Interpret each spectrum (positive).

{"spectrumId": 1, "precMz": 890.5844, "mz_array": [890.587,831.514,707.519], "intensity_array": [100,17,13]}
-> A weak lead: PC 40:5;O2, C48H86NO10P, [M+Na]+. It comes off at 4.1 min.
Peaks: 831.514 = C45H77NaO10P+ loss of C3H9N; 890.587 = precursor

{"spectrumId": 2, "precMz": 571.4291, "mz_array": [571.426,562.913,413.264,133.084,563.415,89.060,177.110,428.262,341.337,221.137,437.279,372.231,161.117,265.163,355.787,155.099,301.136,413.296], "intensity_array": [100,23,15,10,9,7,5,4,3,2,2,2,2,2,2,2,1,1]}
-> Low-mass fragments fit 161.117 C8H17O3+, 89.060 C4H9O2+. It comes off at 3.7 min.

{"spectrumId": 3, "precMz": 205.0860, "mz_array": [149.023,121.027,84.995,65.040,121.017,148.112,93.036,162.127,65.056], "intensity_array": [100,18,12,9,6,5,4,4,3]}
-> Likely Monobutyl phthalate, CCCCOC(=O)c1ccccc1C(=O)O (C12H14O4, [M+H-H2O]+). Class: Benzene and substituted derivatives. A better scan would help confirm this. It comes off at 3.7 min.
Peaks: 149.023 = C8H5O3+ loss of C4H8
Possible structures for C12H14O4 [M+H-H2O]+ (probability): 74% Monobutyl phthalate, CCCCOC(=O)c1ccccc1C(=O)O; 26% none of these

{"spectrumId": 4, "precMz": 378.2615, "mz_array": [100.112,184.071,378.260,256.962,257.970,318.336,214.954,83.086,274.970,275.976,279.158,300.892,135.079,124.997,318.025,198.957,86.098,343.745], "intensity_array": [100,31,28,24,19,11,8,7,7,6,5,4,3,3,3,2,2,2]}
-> Low-mass fragments fit 100.112 C6H14N+, 83.086 C6H11+. It comes off at 4.4 min.

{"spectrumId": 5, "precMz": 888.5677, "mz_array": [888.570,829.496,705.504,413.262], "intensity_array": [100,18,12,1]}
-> Ion C48H84NNaO10P+, likely [M+Na]+ of C48H84NO10P; structure open. It comes off at 4.1 min.
Peaks: 829.496 = C45H75NaO10P+ loss of C3H9N; 888.570 = precursor
Possible structures for C48H84NO10P [M+Na]+ (probability): 5% CCC=CCC(O)C=CC=CCCCCCCCC(=O)OC(COC(=O)CCCCCCCCCCc1oc(CCCCC)c(C)c1C)COP(=O)([O-])OCC[N+](C)(C)C; 4% CCC=CCC(O)C=CC=CCCCCCCCC(=O)OCC(COP(=O)([O-])OCC[N+](C)(C)C)OC(=O)CCCCCCCCCCc1oc(CCCCC)c(C)c1C; 3% CCC=CCC=CC=CC(O)CCCCCCCC(=O)OCC(COP(=O)([O-])OCC[N+](C)(C)C)OC(=O)CCCCCCCCCCc1oc(CCCCC)c(C)c1C; 3% CCCCCCCCC=CCC=CC=CC(O)CCCC(=O)OCC(COP(=O)([O-])OCC[N+](C)(C)C)OC(=O)CCCCCCCCCCc1oc(CCC)c(C)c1C; 3% CCCCCCCCC=CCC=CC=CC(O)CCCC(=O)OC(COC(=O)CCCCCCCCCCc1oc(CCC)c(C)c1C)COP(=O)([O-])OCC[N+](C)(C)C; 82% none of these

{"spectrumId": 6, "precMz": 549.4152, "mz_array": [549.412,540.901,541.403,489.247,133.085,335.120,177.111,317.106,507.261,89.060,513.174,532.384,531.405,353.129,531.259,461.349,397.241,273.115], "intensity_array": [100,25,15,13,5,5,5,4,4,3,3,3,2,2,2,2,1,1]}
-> Low-mass fragments fit 89.060 C4H9O2+. It comes off at 3.7 min.

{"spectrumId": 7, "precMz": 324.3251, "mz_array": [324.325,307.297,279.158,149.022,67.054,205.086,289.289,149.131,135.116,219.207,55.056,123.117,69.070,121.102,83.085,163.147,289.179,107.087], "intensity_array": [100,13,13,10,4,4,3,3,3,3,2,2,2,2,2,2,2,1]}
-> Ion formula probably C21H42NO+. It comes off at 4.1 min.

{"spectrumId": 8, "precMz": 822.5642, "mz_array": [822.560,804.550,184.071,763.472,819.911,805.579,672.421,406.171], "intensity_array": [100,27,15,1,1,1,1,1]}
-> Likely the lipid PC 38:6;O (C46H80NO9P, [M+H]+). It comes off at 3.7 min.
Peaks: 184.071 = C9H12O4+•; 804.550 = C46H79NO8P+ loss of H2O; 822.560 = precursor

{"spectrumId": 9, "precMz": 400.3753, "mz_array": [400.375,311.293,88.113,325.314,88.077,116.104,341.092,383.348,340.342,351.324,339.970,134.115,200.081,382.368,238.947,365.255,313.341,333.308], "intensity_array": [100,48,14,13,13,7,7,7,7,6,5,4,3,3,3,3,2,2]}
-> Ion formula probably C24H50NO3+. A better scan would help confirm this. It comes off at 4.5 min.

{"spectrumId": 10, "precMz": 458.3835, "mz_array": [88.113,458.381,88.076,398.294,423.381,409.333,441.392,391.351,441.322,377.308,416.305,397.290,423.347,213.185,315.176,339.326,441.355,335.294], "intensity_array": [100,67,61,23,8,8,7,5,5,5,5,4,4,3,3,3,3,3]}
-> Ranked ion formulas (unconfirmed): C26H52NO5+ (43% of fragment height). If C26H52NO5+: fragment formulas: 88.113 C5H14N+, 88.076 C4H10NO+. It comes off at 4.2 min.

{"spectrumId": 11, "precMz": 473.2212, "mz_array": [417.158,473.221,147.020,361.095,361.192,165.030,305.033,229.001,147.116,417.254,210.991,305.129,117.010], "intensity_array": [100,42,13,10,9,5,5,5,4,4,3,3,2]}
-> Mass differences fit C4H8 to 417.158. Ranked ion formulas (unconfirmed): C23H39O6P2+ (93% of fragment height). It comes off at 4.7 min.

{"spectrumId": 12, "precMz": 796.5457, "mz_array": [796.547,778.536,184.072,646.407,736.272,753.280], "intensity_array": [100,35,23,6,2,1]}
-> Ion C44H79NO9P+, likely [M+H]+ of C44H78NO9P; structure open. It comes off at 3.5 min.
Peaks: 184.072 = C5H15NO4P+; 646.407 = C33H61NO9P+; 778.536 = C44H77NO8P+ loss of H2O; 796.547 = precursor

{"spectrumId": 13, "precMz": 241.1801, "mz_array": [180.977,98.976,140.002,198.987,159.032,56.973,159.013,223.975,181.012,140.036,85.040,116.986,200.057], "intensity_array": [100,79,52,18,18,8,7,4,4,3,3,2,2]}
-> Composition C14H25O3+; not identified further. Another ion of the same compound would help confirm this. Some main peaks are unassigned, so the spectrum may be mixed. It comes off at 4.2 min.

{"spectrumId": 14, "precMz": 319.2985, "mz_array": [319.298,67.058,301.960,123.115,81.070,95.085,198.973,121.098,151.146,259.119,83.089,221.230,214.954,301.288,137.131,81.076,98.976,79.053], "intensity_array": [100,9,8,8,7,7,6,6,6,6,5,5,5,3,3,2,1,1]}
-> Ion formula probably C22H39O+. It comes off at 3.9 min.

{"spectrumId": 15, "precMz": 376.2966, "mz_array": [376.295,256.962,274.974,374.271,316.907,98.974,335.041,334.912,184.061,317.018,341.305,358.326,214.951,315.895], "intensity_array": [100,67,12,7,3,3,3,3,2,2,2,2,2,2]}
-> Composition C22H43KNO+; not identified further. Another ion of the same compound would help confirm this. It comes off at 4.5 min.

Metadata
Species: Ovis aries
Study design: Pregnant sheep were exposed to three doses of bisphenol A (BPA) during gestation, and plasma lipid profiles were compared with untreated controls. The aim is to test whether gestational BPA exposure alters circulating free fatty acids and causes dyslipidemia.
Material: plasma
Dose: medium
Treatment: gestational BPA
Title: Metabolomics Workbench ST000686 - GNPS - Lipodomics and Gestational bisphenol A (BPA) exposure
